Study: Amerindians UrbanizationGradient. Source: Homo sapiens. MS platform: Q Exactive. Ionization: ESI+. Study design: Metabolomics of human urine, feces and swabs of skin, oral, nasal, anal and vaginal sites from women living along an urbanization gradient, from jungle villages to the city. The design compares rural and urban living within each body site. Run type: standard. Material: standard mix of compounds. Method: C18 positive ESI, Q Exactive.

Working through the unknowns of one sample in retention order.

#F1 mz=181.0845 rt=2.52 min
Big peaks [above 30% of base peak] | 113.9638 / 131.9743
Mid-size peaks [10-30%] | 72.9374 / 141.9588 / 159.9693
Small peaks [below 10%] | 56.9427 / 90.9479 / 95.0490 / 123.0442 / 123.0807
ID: Likely inorganic or metal-containing ion. Estimated probability 0.80.

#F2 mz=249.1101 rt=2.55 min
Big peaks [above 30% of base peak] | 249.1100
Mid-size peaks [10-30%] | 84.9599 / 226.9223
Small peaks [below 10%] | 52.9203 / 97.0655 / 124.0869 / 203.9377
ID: Ion formula probably C12H18NaO4+. Another ion of the same compound would help confirm this.

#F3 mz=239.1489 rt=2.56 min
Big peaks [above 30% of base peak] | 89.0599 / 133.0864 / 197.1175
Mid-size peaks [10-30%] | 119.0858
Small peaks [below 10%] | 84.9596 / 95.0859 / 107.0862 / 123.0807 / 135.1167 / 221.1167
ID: Tentatively pentaethylene glycol, OCCOCCOCCOCCOCCO or a related isomer (C10H22O6, [M+H]+). Likely class: Organooxygen compounds. Estimated probability 0.60.
Peak assignments: 89.0599 = C4H9O2+ loss of C6H14O4; 95.0859 = C7H11+ loss of C3H12O6; 107.0862 = C8H11+ loss of C2H12O6; 119.0858 = C9H11+ loss of CH12O6; 123.0807 = C8H11O+ loss of C2H12O5; 133.0864 = C6H13O3+ loss of C4H10O3
Structure candidates for C10H22O6 [M+H]+, most likely first: pentaethylene glycol, OCCOCCOCCOCCOCCO, p=0.45; not listed, p=0.55

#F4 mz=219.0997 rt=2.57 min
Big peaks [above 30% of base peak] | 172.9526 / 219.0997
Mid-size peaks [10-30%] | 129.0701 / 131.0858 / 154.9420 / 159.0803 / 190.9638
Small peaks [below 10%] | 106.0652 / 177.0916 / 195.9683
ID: Likely inorganic or metal-containing ion. This scan alone may not settle the call. Estimated probability 0.78.

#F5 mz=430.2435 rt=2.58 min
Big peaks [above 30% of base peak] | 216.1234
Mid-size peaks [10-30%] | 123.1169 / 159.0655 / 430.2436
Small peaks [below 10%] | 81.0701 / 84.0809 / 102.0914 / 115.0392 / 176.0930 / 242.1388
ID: Likely COC(=O)CCC(=O)OCCN1C(C)(C)CC(OC(=O)CCC(=O)OC)CC1(C)C (C21H35NO8, [M+H]+). Likely class: Carboxylic acids and derivatives. Estimated probability 0.78.
Peak assignments: 81.0701 = C6H9+; 84.0809 = C5H10N+ tetrahydropyridinium (piperidine type); 102.0914 = C5H12NO+; 115.0392 = C5H7O3+; 123.1169 = C9H15+; 159.0655 = C7H11O4+; 216.1234 = C10H18NO4+; 430.2436 = precursor
Structure candidates for C21H35NO8 [M+H]+, most likely first: COC(=O)CCC(=O)OCCN1C(C)(C)CC(OC(=O)CCC(=O)OC)CC1(C)C, p=0.78; not listed, p=0.22

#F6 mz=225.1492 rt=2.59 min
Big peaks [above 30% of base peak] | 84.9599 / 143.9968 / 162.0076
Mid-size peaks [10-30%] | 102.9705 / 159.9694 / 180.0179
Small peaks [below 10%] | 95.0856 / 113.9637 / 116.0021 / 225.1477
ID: Ion formula probably C13H21O3+. This scan alone may not settle the call. Much of the strong signal is not assigned to this ion.

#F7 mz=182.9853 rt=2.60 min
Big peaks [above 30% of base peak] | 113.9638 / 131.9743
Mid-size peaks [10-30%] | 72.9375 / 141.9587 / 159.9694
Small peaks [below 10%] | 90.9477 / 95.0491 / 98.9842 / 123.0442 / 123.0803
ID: Likely inorganic or metal-containing ion. Estimated probability 0.80.

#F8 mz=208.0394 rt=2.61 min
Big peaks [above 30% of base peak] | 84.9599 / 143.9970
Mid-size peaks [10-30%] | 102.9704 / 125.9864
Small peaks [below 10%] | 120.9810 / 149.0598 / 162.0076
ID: Likely calcium adduct ion: CaC7H10N3O2+. Estimated probability 0.80.

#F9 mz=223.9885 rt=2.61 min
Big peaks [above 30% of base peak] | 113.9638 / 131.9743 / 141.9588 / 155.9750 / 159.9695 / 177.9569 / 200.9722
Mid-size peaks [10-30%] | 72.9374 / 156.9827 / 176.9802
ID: Likely inorganic or metal-containing ion. Estimated probability 0.80.

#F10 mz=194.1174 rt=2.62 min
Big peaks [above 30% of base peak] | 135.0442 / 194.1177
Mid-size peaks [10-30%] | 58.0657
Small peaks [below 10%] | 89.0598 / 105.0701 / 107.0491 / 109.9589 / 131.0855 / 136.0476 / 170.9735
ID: Tentatively (4-carboxyphenyl)methyl-trimethylazanium, C[N+](C)(C)Cc1ccc(C(=O)O)cc1 (C11H16NO2, [M]+). Estimated probability 0.56.
Peak assignments: 58.0657 = C3H8N+ loss of C8H8O2; 135.0442 = C8H7O2+ loss of C3H9N; 194.1177 = precursor
Structure candidates for C11H16NO2 [M]+, most likely first: (4-carboxyphenyl)methyl-trimethylazanium, C[N+](C)(C)Cc1ccc(C(=O)O)cc1, p=0.56; (3-carboxyphenyl)methyl-trimethylazanium, C[N+](C)(C)Cc1cccc(C(=O)O)c1, p=0.06; not listed, p=0.38

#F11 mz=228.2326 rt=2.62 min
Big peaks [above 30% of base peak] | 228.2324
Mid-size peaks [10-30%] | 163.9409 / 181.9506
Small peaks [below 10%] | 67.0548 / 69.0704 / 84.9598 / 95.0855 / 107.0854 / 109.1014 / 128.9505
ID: Ion formula probably C14H30NO+. The call may need more than this one scan.

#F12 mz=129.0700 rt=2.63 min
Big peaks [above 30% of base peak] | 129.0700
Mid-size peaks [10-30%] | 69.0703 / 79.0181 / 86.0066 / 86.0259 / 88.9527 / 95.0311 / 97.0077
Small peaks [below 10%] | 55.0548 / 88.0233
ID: Ion formula probably C10H9+.

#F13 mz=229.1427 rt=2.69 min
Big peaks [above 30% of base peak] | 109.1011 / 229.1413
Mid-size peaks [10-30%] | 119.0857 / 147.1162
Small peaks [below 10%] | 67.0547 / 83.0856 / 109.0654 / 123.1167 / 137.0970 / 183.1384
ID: Losses from the precursor: CH2O2 to 183.1384, C6H10O4 to 83.0856. Ranked ion formulas (unconfirmed): C12H21O4+ (score 0.74, explains 90%). If right, neutral C12H20O4, [M+H]+. Under C12H21O4+: fragments: 183.1384 C11H19O2+, 147.1162 C11H15+, 137.0970 C9H13O+, 123.1167 C9H15+, 119.0857 C9H11+, 109.1011 C8H13+, 109.0654 C7H9O+, 83.0856 C6H11+, 67.0547 C5H7+. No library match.

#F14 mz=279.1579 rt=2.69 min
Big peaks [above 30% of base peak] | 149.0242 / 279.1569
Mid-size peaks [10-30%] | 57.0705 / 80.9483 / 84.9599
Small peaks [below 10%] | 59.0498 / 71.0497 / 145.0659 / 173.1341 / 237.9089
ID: Small ions: 71.0497 C4H7O+, 59.0498 C3H7O+, 57.0705 C4H9+. Ranked ion formulas (unconfirmed): C10H24N4O3P+ (score 0.14, explains 58%); C16H23O4+ (score 0.12, explains 50%). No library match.

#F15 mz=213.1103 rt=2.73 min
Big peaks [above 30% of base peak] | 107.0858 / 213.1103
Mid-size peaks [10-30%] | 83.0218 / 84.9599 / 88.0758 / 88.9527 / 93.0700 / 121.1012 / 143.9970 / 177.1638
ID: Ion formula probably C9H18NaO4+. The call may need more than this one scan.

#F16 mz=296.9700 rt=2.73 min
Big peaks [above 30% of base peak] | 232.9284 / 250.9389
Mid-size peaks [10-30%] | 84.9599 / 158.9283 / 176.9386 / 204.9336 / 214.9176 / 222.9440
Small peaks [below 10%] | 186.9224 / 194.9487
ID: Likely inorganic or metal-containing ion. Estimated probability 0.80.

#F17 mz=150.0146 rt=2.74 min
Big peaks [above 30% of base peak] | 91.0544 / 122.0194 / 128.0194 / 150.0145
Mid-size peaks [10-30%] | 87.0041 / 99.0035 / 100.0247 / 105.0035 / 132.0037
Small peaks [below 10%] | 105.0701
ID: Losses from the precursor: H2O to 132.0037, CO to 122.0194. Formula: undetermined. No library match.

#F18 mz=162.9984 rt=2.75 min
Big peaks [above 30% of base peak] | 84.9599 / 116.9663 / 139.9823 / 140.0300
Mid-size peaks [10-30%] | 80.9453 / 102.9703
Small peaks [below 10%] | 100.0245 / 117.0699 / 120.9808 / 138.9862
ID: Likely inorganic or metal-containing ion. Estimated probability 0.80.

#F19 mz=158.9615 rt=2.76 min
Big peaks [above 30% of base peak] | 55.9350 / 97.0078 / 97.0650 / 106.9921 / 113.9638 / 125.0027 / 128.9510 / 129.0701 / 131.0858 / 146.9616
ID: Likely iron adduct ion: FeC3H5NO3+. Estimated probability 0.97.

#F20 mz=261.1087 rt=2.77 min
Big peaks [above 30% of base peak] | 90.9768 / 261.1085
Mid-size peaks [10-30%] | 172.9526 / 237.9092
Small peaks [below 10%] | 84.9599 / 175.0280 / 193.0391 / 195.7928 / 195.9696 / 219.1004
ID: Ion formula probably C13H18NaO4+. The call may need more than this one scan.

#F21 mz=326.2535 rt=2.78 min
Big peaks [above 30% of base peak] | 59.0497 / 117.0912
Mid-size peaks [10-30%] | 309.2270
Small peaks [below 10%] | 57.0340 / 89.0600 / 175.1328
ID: Likely PPG (5), CC(O)COC(C)COC(C)COC(C)COC(C)CO (C15H32O6, [M+NH4]+). Likely class: Organooxygen compounds. Estimated probability 0.71.
Peak assignments: 57.0340 = C3H5O+; 59.0497 = C3H7O+; 117.0912 = C6H13O2+; 175.1328 = C9H19O3+ loss of C6H17NO3; 309.2270 = C15H33O6+ loss of NH3
Structure candidates for C15H32O6 [M+NH4]+, most likely first: PPG (5), CC(O)COC(C)COC(C)COC(C)COC(C)CO, p=0.71; OCCCOCCCOCCCOCCCOCCCO, p=0.09; CC(O)COCC(C)OC(C)COCC(C)OC(C)CO, p=0.03; not listed, p=0.17

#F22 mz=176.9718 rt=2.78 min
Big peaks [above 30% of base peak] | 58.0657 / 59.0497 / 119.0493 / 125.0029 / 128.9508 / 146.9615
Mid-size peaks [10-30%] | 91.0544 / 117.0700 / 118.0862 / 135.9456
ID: Likely iron adduct ion: FeC3H7NO4+. Estimated probability 0.91.

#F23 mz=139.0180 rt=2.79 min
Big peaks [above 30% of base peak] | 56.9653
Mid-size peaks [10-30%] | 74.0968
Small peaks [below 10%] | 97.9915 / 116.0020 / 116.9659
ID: Likely inorganic or metal-containing ion. Estimated probability 0.80.

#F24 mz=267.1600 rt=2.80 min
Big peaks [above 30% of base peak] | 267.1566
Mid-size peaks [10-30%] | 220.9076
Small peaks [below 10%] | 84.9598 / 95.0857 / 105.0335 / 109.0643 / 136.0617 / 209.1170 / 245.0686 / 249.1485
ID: Losses from the precursor: H2O to 249.1485. Small ions: 95.0857 C7H11+. Formula: undetermined. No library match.

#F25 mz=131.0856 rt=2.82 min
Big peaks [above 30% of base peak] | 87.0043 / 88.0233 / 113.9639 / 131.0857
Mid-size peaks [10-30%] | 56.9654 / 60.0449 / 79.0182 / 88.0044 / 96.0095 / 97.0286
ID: Ion formula probably C10H11+. This scan alone may not settle the call. Much of the strong signal is not assigned to this ion.

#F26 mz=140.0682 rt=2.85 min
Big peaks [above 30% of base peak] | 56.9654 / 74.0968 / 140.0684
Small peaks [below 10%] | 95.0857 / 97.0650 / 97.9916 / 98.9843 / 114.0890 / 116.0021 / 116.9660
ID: Formula: undetermined. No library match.

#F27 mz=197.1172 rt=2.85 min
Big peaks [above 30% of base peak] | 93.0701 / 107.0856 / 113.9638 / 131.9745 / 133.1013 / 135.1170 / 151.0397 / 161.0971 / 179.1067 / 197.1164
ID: Ion formula probably C11H17O3+. Estimated probability 0.83.
Peak assignments: 93.0701 = C7H9+ loss of C4H8O3; 107.0856 = C8H11+ loss of C3H6O3; 133.1013 = C10H13+ loss of CH2O2 + H2O; 135.1170 = C10H15+ loss of CH2O3; 161.0971 = C11H13O+ loss of 2 H2O; 179.1067 = C11H15O2+ loss of H2O; 197.1164 = precursor
Structure candidates for C11H16O3 [M+H]+, most likely first: Loliolide, CC1(C)CC(O)CC2(C)OC(=O)C=C12, p=0.11; not listed, p=0.89

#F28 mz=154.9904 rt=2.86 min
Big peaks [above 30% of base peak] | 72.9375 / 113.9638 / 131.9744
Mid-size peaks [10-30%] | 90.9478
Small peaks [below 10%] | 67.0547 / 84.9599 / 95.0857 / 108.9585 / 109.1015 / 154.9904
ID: Likely inorganic or metal-containing ion. Estimated probability 0.80.

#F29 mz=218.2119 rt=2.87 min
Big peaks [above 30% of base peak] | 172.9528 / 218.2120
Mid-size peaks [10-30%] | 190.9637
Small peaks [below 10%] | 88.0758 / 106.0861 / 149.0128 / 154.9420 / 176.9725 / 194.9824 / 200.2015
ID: The ion is C12H28NO2+.

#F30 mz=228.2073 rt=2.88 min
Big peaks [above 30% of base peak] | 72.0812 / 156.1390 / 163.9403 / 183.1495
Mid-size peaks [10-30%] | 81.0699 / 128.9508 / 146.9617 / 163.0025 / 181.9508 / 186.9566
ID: Ion formula probably C12H26N3O+. Estimated probability 0.58.
Peak assignments: 72.0812 = C4H10N+ loss of C8H16N2O; 81.0699 = C6H9+ loss of C6H17N3O; 156.1390 = C9H18NO+ loss of C3H8N2; 183.1495 = C10H19N2O+ loss of C2H7N
